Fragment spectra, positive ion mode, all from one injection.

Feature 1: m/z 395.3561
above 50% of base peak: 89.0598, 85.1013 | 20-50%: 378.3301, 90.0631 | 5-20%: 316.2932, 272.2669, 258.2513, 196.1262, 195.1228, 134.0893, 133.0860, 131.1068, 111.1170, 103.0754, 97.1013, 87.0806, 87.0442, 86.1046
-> Ion C21H48NO5+, likely [M+NH4]+ of C21H44O5; structure open. Class: Organooxygen compounds. The selected precursor is its M+1 isotope peak. Retention 670 s.

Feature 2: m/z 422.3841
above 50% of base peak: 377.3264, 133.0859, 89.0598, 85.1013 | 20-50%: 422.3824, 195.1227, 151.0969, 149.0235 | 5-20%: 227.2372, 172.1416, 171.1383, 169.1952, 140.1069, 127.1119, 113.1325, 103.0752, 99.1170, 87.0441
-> Tentatively 2-[2-[2-(2-pentadecoxyethoxy)ethoxy]ethoxy]ethanol, CCCCCCCCCCCCCCCOCCOCCOCCOCCO or a related isomer (C23H48O5, [M+NH4]+). Class: Organooxygen compounds. Retention 673 s.
Fragment ions: 422.3824 C23H52NO5+ precursor; 377.3264 C21H45O5+ (C2H7N lost); 227.2372 C15H31O+; 195.1227 C8H19O5+; 171.1383 C10H19O2+; 169.1952 C12H25+; 151.0969 C6H15O4+; 127.1119 C8H15O+; 113.1325 C8H17+; 103.0752 C5H11O2+; 99.1170 C7H15+; 87.0441 C4H7O2+; 85.1013 C6H13+
Candidates for C23H48O5 [M+NH4]+, with the chance of each: 2-[2-[2-(2-pentadecoxyethoxy)ethoxy]ethoxy]ethanol, CCCCCCCCCCCCCCCOCCOCCOCCOCCO (0.07); CCCCCCCCCCCCOCCOCCOCCOCCOC(C)C (0.05); none of these (0.88)

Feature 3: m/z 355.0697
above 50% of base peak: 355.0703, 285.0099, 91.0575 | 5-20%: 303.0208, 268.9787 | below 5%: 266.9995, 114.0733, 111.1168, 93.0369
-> Reads as siloxane background ion. Retention 676 s.

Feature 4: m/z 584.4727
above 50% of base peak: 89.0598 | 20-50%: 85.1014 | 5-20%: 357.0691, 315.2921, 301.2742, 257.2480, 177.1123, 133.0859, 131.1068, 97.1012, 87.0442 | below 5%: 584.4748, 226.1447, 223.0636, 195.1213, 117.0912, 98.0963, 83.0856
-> Tentatively CCCCCCCCOCCOCCOCCOCCOCCOCCOCCOCCOCCCCCC or a related isomer (C30H62O9, [M+NH4]+). Class: Organooxygen compounds. Retention 676 s.
Fragment ions: 584.4748 C30H66NO9+ precursor; 301.2742 C18H37O3+; 257.2480 C16H33O2+; 177.1123 C8H17O4+; 133.0859 C6H13O3+; 131.1068 C7H15O2+; 117.0912 C6H13O2+; 97.1012 C7H13+; 89.0598 C4H9O2+; 87.0442 C4H7O2+; 85.1014 C6H13+

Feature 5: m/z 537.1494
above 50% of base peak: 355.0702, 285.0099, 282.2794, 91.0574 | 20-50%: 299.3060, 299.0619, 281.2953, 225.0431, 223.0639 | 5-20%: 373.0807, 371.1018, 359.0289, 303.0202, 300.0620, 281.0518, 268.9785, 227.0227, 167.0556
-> Reads as siloxane background ion. Retention 677 s.

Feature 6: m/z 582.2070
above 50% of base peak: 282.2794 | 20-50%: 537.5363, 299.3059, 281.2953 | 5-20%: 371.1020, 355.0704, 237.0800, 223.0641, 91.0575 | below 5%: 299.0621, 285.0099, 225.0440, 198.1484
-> Reads as siloxane background ion. This scan alone may not settle the call. Retention 677 s.

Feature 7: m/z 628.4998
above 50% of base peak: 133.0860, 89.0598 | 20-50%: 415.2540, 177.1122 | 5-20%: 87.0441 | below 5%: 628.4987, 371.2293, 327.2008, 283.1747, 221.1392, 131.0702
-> Tentatively CCCCCCCCCCCCCCOCCOCCOCCOCCOCCOCCOCCOCCOCCO or a related isomer (C32H66O10, [M+NH4]+). Class: Organooxygen compounds. Retention 678 s.
Fragment ions: 628.4987 C32H70NO10+ precursor; 415.2540 C18H39O10+; 177.1122 C8H17O4+; 133.0860 C6H13O3+; 89.0598 C4H9O2+; 87.0441 C4H7O2+
Candidates for C32H66O10 [M+NH4]+, with the chance of each: CCCCCCCCCCCCCCOCCOCCOCCOCCOCCOCCOCCOCCOCCO (0.66); none of these (0.34)

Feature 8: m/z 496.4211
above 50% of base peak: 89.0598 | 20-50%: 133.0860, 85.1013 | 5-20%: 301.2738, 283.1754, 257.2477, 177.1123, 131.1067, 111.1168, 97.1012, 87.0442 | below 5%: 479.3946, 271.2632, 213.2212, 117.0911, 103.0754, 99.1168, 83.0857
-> Ion C26H58NO7+, likely [M+NH4]+ of C26H54O7; structure open. This scan alone may not settle the call. Retention 679 s.
Fragment ions: 479.3946 C26H55O7+ (NH3 lost); 283.1754 C12H27O7+; 257.2477 C16H33O2+; 213.2212 C14H29O+; 131.1067 C7H15O2+; 117.0911 C6H13O2+; 111.1168 C8H15+; 103.0754 C5H11O2+; 99.1168 C7H15+; 97.1012 C7H13+; 87.0442 C4H7O2+; 85.1013 C6H13+
Candidates for C26H54O7 [M+NH4]+, with the chance of each: 3,6,9,12,15,18-Hexaoxadotriacontan-1-ol, CCCCCCCCCCCCCCOCCOCCOCCOCCOCCOCCO (0.28); CCCCCCCCCCCCC(C)OCCOCCOCCOCCOCCOCCO (in silico) (0.05); none of these (0.67)

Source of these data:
Source given for the study: environmental samples
Mass spectrometer: Q Exactive
Study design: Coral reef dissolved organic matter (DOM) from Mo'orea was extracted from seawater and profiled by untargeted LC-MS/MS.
Method: Q Exactive LC-MS/MS, PPL extract
Setting: coral reef, Mo'orea
Material: seawater DOM (PPL extract)
Study: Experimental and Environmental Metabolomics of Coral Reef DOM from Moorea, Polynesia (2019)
